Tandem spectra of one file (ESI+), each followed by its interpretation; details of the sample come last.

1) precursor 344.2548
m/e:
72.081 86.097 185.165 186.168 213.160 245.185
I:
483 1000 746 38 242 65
[M+H]+ of C17H33N3O4; a weak lead is Val-Leu-Ile, CCC(C)C(NC(=O)C(CC(C)C)NC(=O)C(N)C(C)C)C(=O)O or something close to it. Retention time: 2.8 min.
Peaks:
m/z 245.185 C12H25N2O3+
m/z 213.160 C11H21N2O2+
m/z 185.165 C10H21N2O+
m/z 86.097 C5H12N+
m/z 72.081 C4H10N+
Chance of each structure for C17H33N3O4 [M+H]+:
Val-Ile-Ile, CCC(C)C(NC(=O)C(NC(=O)C(N)C(C)C)C(C)CC)C(=O)O: 0.06
Val-Ile-Leu, CCC(C)C(NC(=O)C(N)C(C)C)C(=O)NC(CC(C)C)C(=O)O: 0.04
Val-Leu-Ile, CCC(C)C(NC(=O)C(CC(C)C)NC(=O)C(N)C(C)C)C(=O)O: 0.03
other: 0.87

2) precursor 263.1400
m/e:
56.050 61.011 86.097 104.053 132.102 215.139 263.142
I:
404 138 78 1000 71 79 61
Small ions: 86.097 C5H12N+, 56.050 C3H6N+. Retention time: 2.8 min.

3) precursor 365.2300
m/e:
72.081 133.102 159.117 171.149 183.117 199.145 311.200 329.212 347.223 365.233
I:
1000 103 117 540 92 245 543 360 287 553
Ion formula probably C21H33O5+. This scan alone may not settle the call. Retention time: 2.8 min.

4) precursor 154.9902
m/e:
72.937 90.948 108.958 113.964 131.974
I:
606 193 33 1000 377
Reads as inorganic or metal-containing ion. Retention time: 2.8 min.

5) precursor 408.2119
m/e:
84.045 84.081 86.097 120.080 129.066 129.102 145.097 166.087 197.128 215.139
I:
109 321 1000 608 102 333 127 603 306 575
[M+H]+ of C20H29N3O6; a weak lead is Glu-Leu-Phe, CC(C)CC(NC(=O)C(N)CCC(=O)O)C(=O)NC(Cc1ccccc1)C(=O)O or something close to it. Likely class: Polypeptides. Retention time: 2.9 min.
Peaks:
m/z 215.139 C10H19N2O3+
m/z 197.128 C10H17N2O2+
m/z 166.087 C9H12NO2+
m/z 145.097 C6H13N2O2+
m/z 129.102 C6H13N2O+
m/z 129.066 C5H9N2O2+
m/z 120.080 C8H10N+
m/z 86.097 C5H12N+
m/z 84.081 C5H10N+
m/z 84.045 C4H6NO+
Chance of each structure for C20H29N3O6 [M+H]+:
Glu-Leu-Phe, CC(C)CC(NC(=O)C(N)CCC(=O)O)C(=O)NC(Cc1ccccc1)C(=O)O: 0.09
Glu-Ile-Phe, CCC(C)C(NC(=O)C(N)CCC(=O)O)C(=O)NC(Cc1ccccc1)C(=O)O: 0.07
other: 0.84

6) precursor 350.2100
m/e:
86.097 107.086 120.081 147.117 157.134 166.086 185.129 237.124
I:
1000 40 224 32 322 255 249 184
Small ions: 157.134 C8H17N2O+, 120.081 C8H10N+, 86.097 C5H12N+. Commonly read as 120.081 (phenylalanine immonium), 86.097 (leucine or isoleucine immonium), though other structures fit. Retention time: 2.9 min.

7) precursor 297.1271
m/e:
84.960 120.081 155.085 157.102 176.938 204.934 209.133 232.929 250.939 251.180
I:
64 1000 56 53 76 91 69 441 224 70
[M+H]+ of C14H20N2O3S; probably H-Phe-Met-OH, CSCCC(NC(=O)C(N)Cc1ccccc1)C(=O)O or a near isomer. Retention time: 2.9 min.
Peaks:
m/z 157.102 C12H13+
m/z 155.085 C12H11+
m/z 120.081 C8H10N+
Chance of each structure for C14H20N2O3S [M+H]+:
H-Phe-Met-OH, CSCCC(NC(=O)C(N)Cc1ccccc1)C(=O)O: 0.71
other: 0.29

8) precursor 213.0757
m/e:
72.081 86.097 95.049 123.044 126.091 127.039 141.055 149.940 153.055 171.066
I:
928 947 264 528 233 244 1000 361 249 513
Neutral losses: C2H2O to 171.066, C2H4O2 to 153.055. Small ions: 153.055 C8H9O3+, 141.055 C7H9O3+, 127.039 C6H7O3+, 123.044 C7H7O2+, 95.049 C6H7O+. Retention time: 2.9 min.

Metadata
Species: Rattus norvegicus
Instrument: Q Exactive
Preparation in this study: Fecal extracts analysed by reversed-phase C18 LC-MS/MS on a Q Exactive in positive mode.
Treatment: prebiotic diet
Material: feces
Setting: chronic disruption of rhythms
Study: ONR Primary - Rat - fecal
